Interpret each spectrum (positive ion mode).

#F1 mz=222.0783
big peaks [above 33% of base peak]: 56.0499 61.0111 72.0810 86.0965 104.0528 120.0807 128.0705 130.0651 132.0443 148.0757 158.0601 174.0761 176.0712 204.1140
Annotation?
Likely formula C8H15NO4S ([M+H]+, ion C8H16NO4S+). Likely class: Carboxylic acids and derivatives. It comes off at 66 s.
Assigned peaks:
- 174.0761: C7H12NO4+
- 132.0443: C8H6NO+
- 128.0705: C6H10NO2+
- 120.0807: C8H10N+
- 104.0528: C4H10NS+
- 86.0965: C5H12N+
- 72.0810: C4H10N+
- 61.0111: C2H5S+
- 56.0499: C3H6N+

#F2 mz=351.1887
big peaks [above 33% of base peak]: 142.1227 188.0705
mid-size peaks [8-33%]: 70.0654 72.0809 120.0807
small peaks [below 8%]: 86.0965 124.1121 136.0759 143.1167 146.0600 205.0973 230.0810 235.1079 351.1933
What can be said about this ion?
Tentative composition C16H28N2NaO5+. This ion alone may not settle the call. It comes off at 64 s.
Assigned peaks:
- 188.0705: C11H10NO2+
- 146.0600: C9H8NO+
- 142.1227: C8H16NO+
- 136.0759: C8H10NO+
- 124.1121: C8H14N+
- 120.0807: C8H10N+
- 86.0965: C5H12N+
- 72.0809: C4H10N+
- 70.0654: C4H8N+

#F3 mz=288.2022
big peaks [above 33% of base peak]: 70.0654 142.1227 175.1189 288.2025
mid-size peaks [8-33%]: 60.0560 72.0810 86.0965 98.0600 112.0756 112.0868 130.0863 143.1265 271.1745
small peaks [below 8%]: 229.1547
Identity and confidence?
Likely formula C12H25N5O3 ([M+H]+, ion C12H26N5O3+). Likely class: Carboxylic acids and derivatives. It comes off at 67 s.
Assigned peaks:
- 288.2025: C12H26N5O3+ precursor
- 229.1547: C11H21N2O3+
- 175.1189: C6H15N4O2+
- 142.1227: C8H16NO+
- 130.0863: C6H12NO2+
- 112.0868: C5H10N3+
- 112.0756: C6H10NO+
- 98.0600: C5H8NO+
- 86.0965: C5H12N+
- 72.0810: C4H10N+
- 70.0654: C4H8N+

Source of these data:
Organism: Homo sapiens
Instrument: Q Exactive
Study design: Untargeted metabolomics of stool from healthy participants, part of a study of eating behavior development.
Extract: ethanol-water (9:1)
Material: stool
Method: C18 RP-UHPLC, Q Exactive, positive mode
Clinical group: healthy
Project: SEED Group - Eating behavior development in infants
